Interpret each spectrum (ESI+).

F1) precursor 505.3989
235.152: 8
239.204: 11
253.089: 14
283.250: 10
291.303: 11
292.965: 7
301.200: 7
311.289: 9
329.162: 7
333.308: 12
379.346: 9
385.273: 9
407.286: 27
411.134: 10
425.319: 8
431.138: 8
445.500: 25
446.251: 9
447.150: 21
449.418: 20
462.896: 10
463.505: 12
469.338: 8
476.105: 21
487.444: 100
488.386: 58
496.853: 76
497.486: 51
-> Ion formula probably C30H53N2O4+. This scan alone may not settle the call. Much of the strong signal is not assigned to this ion. RT 22.1 min.

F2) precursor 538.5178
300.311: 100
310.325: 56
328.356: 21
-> Ion formula probably C34H68NO3+. This scan alone may not settle the call. Much of the strong signal is not assigned to this ion. RT 22.1 min.

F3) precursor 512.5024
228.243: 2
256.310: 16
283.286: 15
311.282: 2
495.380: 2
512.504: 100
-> Ion formula C32H66NO3+; adduct and structure open. This scan alone may not settle the call. RT 22.2 min.

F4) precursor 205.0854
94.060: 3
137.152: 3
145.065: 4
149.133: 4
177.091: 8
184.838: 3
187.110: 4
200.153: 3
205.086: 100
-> Ion formula probably C12H13O3+. This scan alone may not settle the call. RT 22.2 min.

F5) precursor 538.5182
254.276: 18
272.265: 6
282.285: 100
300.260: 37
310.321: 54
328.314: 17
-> Ion formula C34H68NO3+; adduct and structure open. This scan alone may not settle the call. Much of the strong signal is not assigned to this ion. RT 22.3 min.

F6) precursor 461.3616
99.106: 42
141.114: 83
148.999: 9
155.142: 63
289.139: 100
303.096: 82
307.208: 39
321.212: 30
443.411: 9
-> Ion formula probably C29H49O4+. This scan alone may not settle the call. Much of the strong signal is not assigned to this ion. RT 22.3 min.

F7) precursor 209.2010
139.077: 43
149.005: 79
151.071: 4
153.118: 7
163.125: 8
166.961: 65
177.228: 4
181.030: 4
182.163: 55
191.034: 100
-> Ion formula C13H25N2+; adduct and structure open. This scan alone may not settle the call. Much of the strong signal is not assigned to this ion. RT 22.4 min.

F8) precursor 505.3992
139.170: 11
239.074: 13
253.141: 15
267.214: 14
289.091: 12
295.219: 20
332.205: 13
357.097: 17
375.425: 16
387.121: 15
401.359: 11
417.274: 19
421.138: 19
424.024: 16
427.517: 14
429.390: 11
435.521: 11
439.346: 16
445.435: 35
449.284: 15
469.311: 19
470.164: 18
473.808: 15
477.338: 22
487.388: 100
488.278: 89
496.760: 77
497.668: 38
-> Ion formula probably C30H53N2O4+. RT 22.4 min.

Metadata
Source: Homo sapiens
MS platform: LTQ Velos ETD
Sample metadata: clinical group: reference population, no known metabolic disease; method: LC-MS/MS lipidomics, positive mode; material: cerebrospinal fluid
Study: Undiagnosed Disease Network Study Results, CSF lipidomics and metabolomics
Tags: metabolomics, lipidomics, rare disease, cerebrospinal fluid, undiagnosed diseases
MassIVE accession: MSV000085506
